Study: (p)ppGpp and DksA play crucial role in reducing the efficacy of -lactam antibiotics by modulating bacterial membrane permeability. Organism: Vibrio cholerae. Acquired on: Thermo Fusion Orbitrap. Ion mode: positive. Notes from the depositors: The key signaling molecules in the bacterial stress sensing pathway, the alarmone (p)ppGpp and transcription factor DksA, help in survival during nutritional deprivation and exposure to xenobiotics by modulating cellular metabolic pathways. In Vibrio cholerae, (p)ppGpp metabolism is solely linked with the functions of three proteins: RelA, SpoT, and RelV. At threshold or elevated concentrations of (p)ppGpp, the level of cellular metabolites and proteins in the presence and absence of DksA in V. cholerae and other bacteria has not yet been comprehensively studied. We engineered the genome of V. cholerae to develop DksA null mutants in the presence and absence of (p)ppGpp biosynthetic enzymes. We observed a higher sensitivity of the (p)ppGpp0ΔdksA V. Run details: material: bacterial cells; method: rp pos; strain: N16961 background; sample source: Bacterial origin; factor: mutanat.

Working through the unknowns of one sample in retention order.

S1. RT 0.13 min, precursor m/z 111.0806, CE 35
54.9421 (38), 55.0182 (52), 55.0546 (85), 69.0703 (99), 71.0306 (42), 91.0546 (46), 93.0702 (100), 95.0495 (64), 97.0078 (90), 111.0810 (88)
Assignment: Ion C7H11O+, likely [M+H]+ of C7H10O; structure open. (p = 0.81) The spectrum may be mixed.
Peak formulas, by exact mass: m/z 111.0810 C7H11O+ (precursor); m/z 95.0495 C6H7O+ (loss of CH4); m/z 93.0702 C7H9+ (loss of H2O); m/z 69.0703 C5H9+ (loss of C2H2O); m/z 55.0546 C4H7+ (loss of C3H4O); m/z 55.0182 C3H3O+ (loss of C4H8)

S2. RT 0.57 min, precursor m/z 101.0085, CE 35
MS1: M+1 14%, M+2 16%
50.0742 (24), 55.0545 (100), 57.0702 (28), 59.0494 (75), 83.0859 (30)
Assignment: Formula: undetermined. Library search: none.

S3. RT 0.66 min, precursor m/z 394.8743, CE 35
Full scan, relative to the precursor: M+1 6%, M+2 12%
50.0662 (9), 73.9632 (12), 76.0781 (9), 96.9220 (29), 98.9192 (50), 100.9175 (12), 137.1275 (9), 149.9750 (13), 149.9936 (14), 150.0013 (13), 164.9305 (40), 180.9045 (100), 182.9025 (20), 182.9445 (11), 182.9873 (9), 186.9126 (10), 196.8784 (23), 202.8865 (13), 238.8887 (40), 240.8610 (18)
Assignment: Likely inorganic or metal-containing ion. (p = 0.65)
